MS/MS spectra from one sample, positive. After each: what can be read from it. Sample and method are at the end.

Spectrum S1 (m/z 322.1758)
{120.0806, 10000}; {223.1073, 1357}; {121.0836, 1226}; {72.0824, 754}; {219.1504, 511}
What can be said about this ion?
[M+H]+ of C16H23N3O4; probably Val-Phe-Gly, CC(C)C(N)C(=O)NC(Cc1ccccc1)C(=O)NCC(=O)O or a near isomer. RT 1.5 min.
Chance of each structure for C16H23N3O4 [M+H]+: Val-Phe-Gly, CC(C)C(N)C(=O)NC(Cc1ccccc1)C(=O)NCC(=O)O 72% | something else 28%
Annotated peaks: 223.1073: C11H15N2O3+ (C5H9NO lost) | 120.0806: C8H10N+

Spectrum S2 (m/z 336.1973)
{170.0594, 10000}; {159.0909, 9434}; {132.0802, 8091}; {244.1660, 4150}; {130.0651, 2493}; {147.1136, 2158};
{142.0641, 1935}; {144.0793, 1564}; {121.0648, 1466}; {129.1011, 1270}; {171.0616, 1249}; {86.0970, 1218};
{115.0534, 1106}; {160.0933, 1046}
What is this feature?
By mass alone: 132.0802 C9H10N+, 130.0651 C9H8N+, 121.0648 C8H9O+, 115.0534 C9H7+, 86.0970 C5H12N+. Often a marker: 130.0651 (indole methylene); isomers are possible. RT 3.1 min.

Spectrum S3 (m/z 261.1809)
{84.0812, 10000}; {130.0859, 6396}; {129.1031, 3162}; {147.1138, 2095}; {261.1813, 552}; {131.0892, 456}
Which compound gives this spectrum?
By mass alone: 130.0859 C6H12NO2+, 84.0812 C5H10N+. Often a marker: 84.0812 (lysine or pipecolate immonium); isomers are possible. RT 0.8 min.

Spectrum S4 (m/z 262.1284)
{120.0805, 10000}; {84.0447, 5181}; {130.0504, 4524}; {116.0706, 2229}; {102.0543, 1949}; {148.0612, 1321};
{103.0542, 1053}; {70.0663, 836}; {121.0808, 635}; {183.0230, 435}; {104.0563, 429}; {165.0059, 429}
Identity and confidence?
Likely formula C11H19NO6 ([M+H]+, ion C11H20NO6+). Likely class: Carboxylic acids and derivatives. RT 2.8 min.
Annotated peaks: 130.0504: C5H8NO3+ | 120.0805: C8H10N+ | 116.0706: C5H10NO2+ | 103.0542: C8H7+ | 102.0543: C4H8NO2+ | 84.0447: C4H6NO+

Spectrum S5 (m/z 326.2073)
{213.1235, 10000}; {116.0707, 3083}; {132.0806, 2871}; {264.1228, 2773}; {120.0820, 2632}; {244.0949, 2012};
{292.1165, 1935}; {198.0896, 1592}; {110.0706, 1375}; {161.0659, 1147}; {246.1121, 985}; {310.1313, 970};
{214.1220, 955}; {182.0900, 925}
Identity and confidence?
Tentatively Ile-Pro-Pro, CCC(C)C(N)C(=O)N1CCCC1C(=O)N1CCCC1C(=O)O or a related isomer (C16H27N3O4, [M+H]+). Likely class: Polypeptides. RT 0.7 min.
Chance of each structure for C16H27N3O4 [M+H]+: Ile-Pro-Pro, CCC(C)C(N)C(=O)N1CCCC1C(=O)N1CCCC1C(=O)O 25% | Leu-Pro-Pro, CC(C)CC(N)C(=O)N1CCCC1C(=O)N1CCCC1C(=O)O 19% | something else 56%
Annotated peaks: 214.1220: C14H16NO+ | 213.1235: C10H17N2O3+ | 132.0806: C9H10N+ | 116.0707: C5H10NO2+ | 110.0706: C5H8N3+

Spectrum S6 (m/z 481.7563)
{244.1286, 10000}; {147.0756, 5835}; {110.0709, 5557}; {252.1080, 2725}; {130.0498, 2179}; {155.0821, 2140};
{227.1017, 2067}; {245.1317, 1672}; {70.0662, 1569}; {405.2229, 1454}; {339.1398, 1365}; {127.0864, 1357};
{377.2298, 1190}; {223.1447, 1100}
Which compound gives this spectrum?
By mass alone: 147.0756 C5H11N2O3+, 130.0498 C5H8NO3+, 127.0864 C6H11N2O+, 110.0709 C5H8N3+. Often a marker: 110.0709 (histidine immonium); isomers are possible. RT 3.2 min.

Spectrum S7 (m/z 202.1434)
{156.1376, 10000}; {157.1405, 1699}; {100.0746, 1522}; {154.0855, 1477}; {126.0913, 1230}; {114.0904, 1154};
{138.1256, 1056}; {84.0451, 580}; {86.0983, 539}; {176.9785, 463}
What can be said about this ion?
Likely formula C10H19NO3 ([M+H]+, ion C10H20NO3+). Likely class: Carboxylic acids and derivatives. This scan alone may not settle the call. RT 0.6 min.
Chance of each structure for C10H19NO3 [M+H]+: CC(=O)C(C)NC(CC(C)C)C(=O)O (in silico) 15% | 4-methyl-2-(2-oxobutylamino)pentanoic acid, CCC(=O)CNC(CC(C)C)C(=O)O 6% | something else 79%
Annotated peaks: 156.1376: C9H18NO+ (CH2O2 lost) | 154.0855: C8H12NO2+ (C2H8O lost) | 126.0913: C7H12NO+ (C3H8O2 lost) | 114.0904: C6H12NO+ (C4H8O2 lost) | 100.0746: C5H10NO+ | 84.0451: C4H6NO+

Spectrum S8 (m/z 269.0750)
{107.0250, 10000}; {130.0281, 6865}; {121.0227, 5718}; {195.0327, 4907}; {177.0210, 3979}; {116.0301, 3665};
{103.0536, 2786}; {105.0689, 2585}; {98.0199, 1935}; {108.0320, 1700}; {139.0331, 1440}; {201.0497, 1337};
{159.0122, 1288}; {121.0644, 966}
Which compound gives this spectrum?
By mass alone: 103.0536 C8H7+. RT 3.1 min.

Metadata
Source given for the study: food metagenome
MS platform: maXis
Method: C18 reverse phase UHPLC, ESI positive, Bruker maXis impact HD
Setting: solid material, frozen
Material: Cheese_cow_semi_hard_or_soft
Extract: ethanol-water (19:1)
Title: GFOP - Food - Beverage - Data set 1
